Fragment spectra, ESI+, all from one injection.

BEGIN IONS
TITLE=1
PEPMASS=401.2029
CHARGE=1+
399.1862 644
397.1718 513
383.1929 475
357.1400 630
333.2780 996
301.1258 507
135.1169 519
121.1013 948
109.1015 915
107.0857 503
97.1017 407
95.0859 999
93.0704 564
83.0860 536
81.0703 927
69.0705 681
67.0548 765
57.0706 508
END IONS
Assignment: Precursor loses H2O to 383.1929. Low-mass fragments fit 135.1169 C10H15+, 121.1013 C9H13+, 109.1015 C8H13+, 107.0857 C8H11+, 97.1017 C7H13+, 95.0859 C7H11+, 93.0704 C7H9+, 83.0860 C6H11+, 81.0703 C6H9+, 69.0705 C5H9+, 67.0548 C5H7+, 57.0706 C4H9+. It comes off at 38.4 min.

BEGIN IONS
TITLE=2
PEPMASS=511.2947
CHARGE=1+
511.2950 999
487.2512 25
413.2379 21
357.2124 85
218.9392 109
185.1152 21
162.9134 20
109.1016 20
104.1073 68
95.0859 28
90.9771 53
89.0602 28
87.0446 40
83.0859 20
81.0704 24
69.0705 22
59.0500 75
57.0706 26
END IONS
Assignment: Tentative composition C29H45NaO4P+. This ion alone may not settle the call. It comes off at 38.4 min.

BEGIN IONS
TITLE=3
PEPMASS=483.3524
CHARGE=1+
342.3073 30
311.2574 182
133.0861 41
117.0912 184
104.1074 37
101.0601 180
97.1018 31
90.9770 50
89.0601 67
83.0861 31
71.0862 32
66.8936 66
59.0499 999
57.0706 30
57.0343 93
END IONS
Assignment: Likely PPG (8), CC(O)COC(C)COC(C)COC(C)COC(C)COC(C)COC(C)COC(C)CO or a close isomer (C24H50O9, [M+H]+). Class: Organooxygen compounds. It comes off at 38.3 min.
Candidates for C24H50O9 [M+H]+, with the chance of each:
- PPG (8), CC(O)COC(C)COC(C)COC(C)COC(C)COC(C)COC(C)COC(C)CO 23%
- CC(O)COC(C)COC(C)COC(C)COCC(C)OCC(C)OCC(C)OCC(C)O 13%
- not listed 64%
Peak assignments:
- 57.0343: C3H5O+
- 59.0499: C3H7O+
- 89.0601: C4H9O2+
- 101.0601: C5H9O2+
- 117.0912: C6H13O2+
- 133.0861: C6H13O3+

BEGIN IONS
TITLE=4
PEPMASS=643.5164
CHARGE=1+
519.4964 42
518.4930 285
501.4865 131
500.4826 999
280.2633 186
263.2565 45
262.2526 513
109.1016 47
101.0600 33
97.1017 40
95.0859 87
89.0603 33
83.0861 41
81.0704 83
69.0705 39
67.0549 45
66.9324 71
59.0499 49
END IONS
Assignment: [M+H]+ of C36H71N2O5P; a weak lead is CCCCCCCCCC=CCCC=CC(O)C(COP(=O)(O)CCN)NC(=O)CCCCCCCCCCCCCCC or something close to it. Class: Sphingolipids. It comes off at 38.4 min.
Candidates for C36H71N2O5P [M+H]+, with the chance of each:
- CCCCCCCCCC=CCCC=CC(O)C(COP(=O)(O)CCN)NC(=O)CCCCCCCCCCCCCCC 38%
- not listed 62%
Peak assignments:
- 59.0499: C3H7O+
- 67.0549: C5H7+
- 81.0704: C6H9+
- 83.0861: C6H11+
- 95.0859: C7H11+
- 109.1016: C8H13+
- 280.2633: C18H34NO+
- 500.4826: C34H62NO+
- 518.4930: C34H64NO2+

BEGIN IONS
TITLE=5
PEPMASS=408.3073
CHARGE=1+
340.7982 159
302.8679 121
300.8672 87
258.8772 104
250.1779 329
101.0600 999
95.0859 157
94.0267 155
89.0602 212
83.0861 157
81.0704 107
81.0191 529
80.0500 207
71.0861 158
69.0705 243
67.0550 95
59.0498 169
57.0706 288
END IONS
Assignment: Low-mass fragments fit 101.0600 C5H9O2+, 95.0859 C7H11+, 89.0602 C4H9O2+, 83.0861 C6H11+, 81.0704 C6H9+, 80.0500 C5H6N+, 71.0861 C5H11+, 69.0705 C5H9+, 67.0550 C5H7+, 59.0498 C3H7O+, 57.0706 C4H9+. Commonly read as 89.0602 (polyethylene glycol unit), though other structures fit. It comes off at 38.4 min.

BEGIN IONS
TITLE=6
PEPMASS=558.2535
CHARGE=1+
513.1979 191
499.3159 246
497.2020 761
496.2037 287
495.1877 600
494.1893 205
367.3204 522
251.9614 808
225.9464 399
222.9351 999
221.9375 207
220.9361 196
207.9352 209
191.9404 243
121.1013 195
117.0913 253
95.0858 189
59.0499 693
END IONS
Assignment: Precursor loses C2H7N to 513.1979. Low-mass fragments fit 121.1013 C9H13+, 117.0913 C6H13O2+, 95.0858 C7H11+, 59.0499 C3H7O+. It comes off at 38.4 min.

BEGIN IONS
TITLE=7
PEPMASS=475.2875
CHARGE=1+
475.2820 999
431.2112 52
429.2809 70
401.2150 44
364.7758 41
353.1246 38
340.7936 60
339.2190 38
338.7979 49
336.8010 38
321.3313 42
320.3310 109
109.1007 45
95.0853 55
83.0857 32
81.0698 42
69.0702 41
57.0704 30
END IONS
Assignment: Low-mass fragments fit 95.0853 C7H11+, 83.0857 C6H11+, 81.0698 C6H9+, 69.0702 C5H9+, 57.0704 C4H9+. It comes off at 38.4 min.

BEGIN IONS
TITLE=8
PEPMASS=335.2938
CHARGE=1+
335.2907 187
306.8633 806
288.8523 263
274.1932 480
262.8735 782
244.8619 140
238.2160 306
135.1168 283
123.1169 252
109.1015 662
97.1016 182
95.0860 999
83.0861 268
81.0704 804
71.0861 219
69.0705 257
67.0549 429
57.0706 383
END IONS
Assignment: Tentative composition C22H39O2+. This scan alone may not settle the call. It comes off at 38.5 min.
Peak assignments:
- 57.0706: C4H9+
- 67.0549: C5H7+
- 69.0705: C5H9+
- 71.0861: C5H11+
- 81.0704: C6H9+
- 83.0861: C6H11+
- 95.0860: C7H11+
- 97.1016: C7H13+
- 109.1015: C8H13+
- 123.1169: C9H15+
- 135.1168: C10H15+

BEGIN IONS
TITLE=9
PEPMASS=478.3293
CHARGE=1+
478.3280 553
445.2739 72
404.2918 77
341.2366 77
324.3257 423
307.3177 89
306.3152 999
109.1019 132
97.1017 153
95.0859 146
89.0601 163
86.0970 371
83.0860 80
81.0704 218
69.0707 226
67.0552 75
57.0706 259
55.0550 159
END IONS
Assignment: Tentative composition C24H49NO6P+. It comes off at 38.4 min.
Peak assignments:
- 55.0550: C4H7+
- 57.0706: C4H9+
- 67.0552: C5H7+
- 69.0707: C5H9+
- 81.0704: C6H9+
- 83.0860: C6H11+
- 86.0970: C5H12N+
- 95.0859: C7H11+
- 97.1017: C7H13+
- 109.1019: C8H13+
- 478.3280: precursor

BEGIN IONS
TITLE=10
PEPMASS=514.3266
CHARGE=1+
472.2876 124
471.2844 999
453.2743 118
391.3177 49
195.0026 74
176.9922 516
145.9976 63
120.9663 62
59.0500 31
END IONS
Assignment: Likely the lipid LPE O-20:2 (C25H50NO6P, [M+Na]+). It comes off at 38.4 min.
Peak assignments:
- 145.9976: C2H6NNaO3P+
- 176.9922: C3H7NaO5P+
- 195.0026: C3H9NaO6P+
- 453.2743: C23H43NaO5P+
- 471.2844: C23H45NaO6P+

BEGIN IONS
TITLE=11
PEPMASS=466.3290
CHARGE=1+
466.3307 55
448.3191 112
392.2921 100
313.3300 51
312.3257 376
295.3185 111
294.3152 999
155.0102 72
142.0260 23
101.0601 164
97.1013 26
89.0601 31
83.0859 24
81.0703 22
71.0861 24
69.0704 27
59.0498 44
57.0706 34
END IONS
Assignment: Composition C23H49NO6P+; not identified further. It comes off at 38.5 min.

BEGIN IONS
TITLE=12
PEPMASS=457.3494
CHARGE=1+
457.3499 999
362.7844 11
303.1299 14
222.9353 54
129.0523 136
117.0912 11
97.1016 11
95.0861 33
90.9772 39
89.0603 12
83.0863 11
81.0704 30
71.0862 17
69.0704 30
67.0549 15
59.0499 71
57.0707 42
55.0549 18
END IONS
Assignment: Low-mass fragments fit 117.0912 C6H13O2+, 97.1016 C7H13+, 95.0861 C7H11+, 89.0603 C4H9O2+, 83.0863 C6H11+, 81.0704 C6H9+, 71.0862 C5H11+, 69.0704 C5H9+, 67.0549 C5H7+, 55.0549 C4H7+. It comes off at 38.4 min.

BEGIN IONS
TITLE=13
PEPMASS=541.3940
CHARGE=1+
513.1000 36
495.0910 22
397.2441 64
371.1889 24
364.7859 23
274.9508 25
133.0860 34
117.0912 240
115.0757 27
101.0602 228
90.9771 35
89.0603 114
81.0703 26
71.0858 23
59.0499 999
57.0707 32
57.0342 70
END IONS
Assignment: Likely PPG (9), CC(O)COC(C)COC(C)COC(C)COC(C)COC(C)COC(C)COC(C)COC(C)CO or a close isomer (C27H56O10, [M+H]+). Class: Organooxygen compounds. It comes off at 38.4 min.
Candidates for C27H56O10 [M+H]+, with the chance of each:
- PPG (9), CC(O)COC(C)COC(C)COC(C)COC(C)COC(C)COC(C)COC(C)COC(C)CO 36%
- not listed 64%
Peak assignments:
- 57.0342: C3H5O+
- 59.0499: C3H7O+
- 89.0603: C4H9O2+
- 101.0602: C5H9O2+
- 117.0912: C6H13O2+
- 397.2441: C18H37O9+

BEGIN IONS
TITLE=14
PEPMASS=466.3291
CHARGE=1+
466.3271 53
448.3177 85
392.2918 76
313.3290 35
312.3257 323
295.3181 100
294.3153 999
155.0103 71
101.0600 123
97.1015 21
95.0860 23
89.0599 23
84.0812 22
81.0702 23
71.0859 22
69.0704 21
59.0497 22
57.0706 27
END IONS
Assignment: Ion C23H49NO6P+, likely [M+H]+ of C23H48NO6P; structure open. Class: Glycerophospholipids. It comes off at 38.3 min.
Peak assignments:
- 101.0600: C5H9O2+
- 155.0103: C3H8O5P+
- 294.3153: C20H40N+
- 466.3271: precursor

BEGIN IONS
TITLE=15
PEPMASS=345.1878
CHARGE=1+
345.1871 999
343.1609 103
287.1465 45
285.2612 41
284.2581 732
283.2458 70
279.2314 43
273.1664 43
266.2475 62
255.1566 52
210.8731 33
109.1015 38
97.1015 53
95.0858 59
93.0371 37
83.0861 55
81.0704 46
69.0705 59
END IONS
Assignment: Low-mass fragments fit 109.1015 C8H13+, 97.1015 C7H13+, 95.0858 C7H11+, 83.0861 C6H11+, 81.0704 C6H9+, 69.0705 C5H9+. It comes off at 38.4 min.

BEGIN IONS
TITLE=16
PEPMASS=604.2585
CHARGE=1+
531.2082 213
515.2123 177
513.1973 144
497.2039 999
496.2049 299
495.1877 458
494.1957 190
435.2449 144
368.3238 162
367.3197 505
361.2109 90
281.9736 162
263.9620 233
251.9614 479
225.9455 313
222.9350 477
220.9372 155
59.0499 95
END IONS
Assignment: Ranked ion formulas (unconfirmed): C26H47NNaO9S2+ (93% of fragment height). Precursor loses C3H9NO2 to 513.1973. It comes off at 38.4 min.

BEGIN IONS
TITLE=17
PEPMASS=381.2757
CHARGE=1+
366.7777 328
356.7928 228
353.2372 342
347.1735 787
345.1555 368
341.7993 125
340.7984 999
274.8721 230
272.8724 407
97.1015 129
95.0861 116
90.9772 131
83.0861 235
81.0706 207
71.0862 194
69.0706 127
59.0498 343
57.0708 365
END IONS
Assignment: Low-mass fragments fit 97.1015 C7H13+, 95.0861 C7H11+, 83.0861 C6H11+, 81.0706 C6H9+, 71.0862 C5H11+, 69.0706 C5H9+, 59.0498 C3H7O+. It comes off at 38.4 min.

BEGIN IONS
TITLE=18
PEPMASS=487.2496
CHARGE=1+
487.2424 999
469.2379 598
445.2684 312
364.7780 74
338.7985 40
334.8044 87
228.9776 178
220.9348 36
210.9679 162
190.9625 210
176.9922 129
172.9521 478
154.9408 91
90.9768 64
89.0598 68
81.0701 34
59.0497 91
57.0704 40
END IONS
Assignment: Low-mass fragments fit 89.0598 C4H9O2+, 81.0701 C6H9+, 59.0497 C3H7O+, 57.0704 C4H9+. It comes off at 38.4 min.

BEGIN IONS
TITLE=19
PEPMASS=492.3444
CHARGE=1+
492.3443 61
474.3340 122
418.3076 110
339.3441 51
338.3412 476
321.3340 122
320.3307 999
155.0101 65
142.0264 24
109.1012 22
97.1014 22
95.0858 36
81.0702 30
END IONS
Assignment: Composition C25H51NO6P+; not identified further. It comes off at 38.4 min.

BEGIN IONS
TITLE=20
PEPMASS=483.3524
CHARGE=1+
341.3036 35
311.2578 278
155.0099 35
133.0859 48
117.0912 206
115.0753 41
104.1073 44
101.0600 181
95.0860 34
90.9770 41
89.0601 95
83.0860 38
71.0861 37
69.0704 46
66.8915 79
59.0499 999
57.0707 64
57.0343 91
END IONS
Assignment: Likely PPG (8), CC(O)COC(C)COC(C)COC(C)COC(C)COC(C)COC(C)COC(C)CO or a close isomer (C24H50O9, [M+H]+). Class: Organooxygen compounds. It comes off at 38.4 min.
Candidates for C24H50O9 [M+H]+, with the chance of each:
- PPG (8), CC(O)COC(C)COC(C)COC(C)COC(C)COC(C)COC(C)COC(C)CO 23%
- CC(O)COC(C)COC(C)COC(C)COCC(C)OCC(C)OCC(C)OCC(C)O 13%
- not listed 64%
Peak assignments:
- 57.0343: C3H5O+
- 57.0707: C4H9+
- 59.0499: C3H7O+
- 69.0704: C5H9+
- 89.0601: C4H9O2+
- 101.0600: C5H9O2+
- 115.0753: C6H11O2+
- 117.0912: C6H13O2+
- 133.0859: C6H13O3+

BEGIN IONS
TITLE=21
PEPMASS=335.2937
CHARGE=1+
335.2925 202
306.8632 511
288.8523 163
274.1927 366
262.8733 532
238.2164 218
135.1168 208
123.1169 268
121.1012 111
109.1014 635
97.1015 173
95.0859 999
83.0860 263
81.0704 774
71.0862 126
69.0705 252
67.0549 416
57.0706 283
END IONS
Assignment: Tentative composition C22H39O2+. This scan alone may not settle the call. It comes off at 38.3 min.
Peak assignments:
- 57.0706: C4H9+
- 67.0549: C5H7+
- 69.0705: C5H9+
- 71.0862: C5H11+
- 81.0704: C6H9+
- 83.0860: C6H11+
- 95.0859: C7H11+
- 97.1015: C7H13+
- 109.1014: C8H13+
- 121.1012: C9H13+
- 123.1169: C9H15+
- 135.1168: C10H15+
- 335.2925: precursor

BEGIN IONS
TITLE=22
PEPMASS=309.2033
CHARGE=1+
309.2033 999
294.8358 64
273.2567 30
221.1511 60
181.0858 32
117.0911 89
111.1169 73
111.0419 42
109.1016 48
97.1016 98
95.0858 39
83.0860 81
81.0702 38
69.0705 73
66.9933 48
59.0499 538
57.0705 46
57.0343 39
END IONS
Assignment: [M+Na]+ of C16H30O4; a weak lead is 2,2,4-Trimethyl-1,3-pentadienol diisobutyrate, CC(C)C(=O)OCC(C)(C)C(OC(=O)C(C)C)C(C)C or something close to it. It comes off at 38.3 min.
Candidates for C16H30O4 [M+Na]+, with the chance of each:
- 2,2,4-Trimethyl-1,3-pentadienol diisobutyrate, CC(C)C(=O)OCC(C)(C)C(OC(=O)C(C)C)C(C)C 29%
- not listed 71%
Peak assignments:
- 57.0343: C3H5O+
- 57.0705: C4H9+
- 59.0499: C3H7O+
- 69.0705: C5H9+
- 81.0702: C6H9+
- 83.0860: C6H11+
- 95.0858: C7H11+
- 97.1016: C7H13+
- 109.1016: C8H13+
- 111.0419: C4H8NaO2+
- 111.1169: C8H15+
- 117.0911: C6H13O2+
- 221.1511: C12H22NaO2+
- 309.2033: precursor

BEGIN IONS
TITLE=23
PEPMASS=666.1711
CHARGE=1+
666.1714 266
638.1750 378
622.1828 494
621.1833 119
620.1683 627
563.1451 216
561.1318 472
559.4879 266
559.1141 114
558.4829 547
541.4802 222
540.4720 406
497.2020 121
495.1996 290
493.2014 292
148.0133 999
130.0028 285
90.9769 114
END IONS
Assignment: Precursor loses CO2 to 622.1828, CH2O2 to 620.1683. It comes off at 38.4 min.

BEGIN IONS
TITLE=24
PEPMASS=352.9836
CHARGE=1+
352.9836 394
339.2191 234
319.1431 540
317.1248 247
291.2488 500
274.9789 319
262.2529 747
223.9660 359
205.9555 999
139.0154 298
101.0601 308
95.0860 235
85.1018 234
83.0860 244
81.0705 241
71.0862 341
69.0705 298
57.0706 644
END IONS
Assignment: Low-mass fragments fit 101.0601 C5H9O2+, 95.0860 C7H11+, 85.1018 C6H13+, 83.0860 C6H11+, 81.0705 C6H9+, 71.0862 C5H11+, 69.0705 C5H9+. It comes off at 38.4 min.

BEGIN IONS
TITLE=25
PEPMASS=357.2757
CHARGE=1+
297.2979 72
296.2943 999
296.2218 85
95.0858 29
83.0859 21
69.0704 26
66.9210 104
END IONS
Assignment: Composition C22H38NaO2+; not identified further. This ion alone may not settle the call. It comes off at 38.4 min.

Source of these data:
Source: Bathymodiolus puteoserpentis
Instrument: Q Exactive
Preparation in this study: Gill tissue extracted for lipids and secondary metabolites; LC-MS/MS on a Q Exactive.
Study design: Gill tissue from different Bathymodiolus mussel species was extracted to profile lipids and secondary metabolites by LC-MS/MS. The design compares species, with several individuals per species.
Material: gill tissue
Project: Bathymodiolus comp
MassIVE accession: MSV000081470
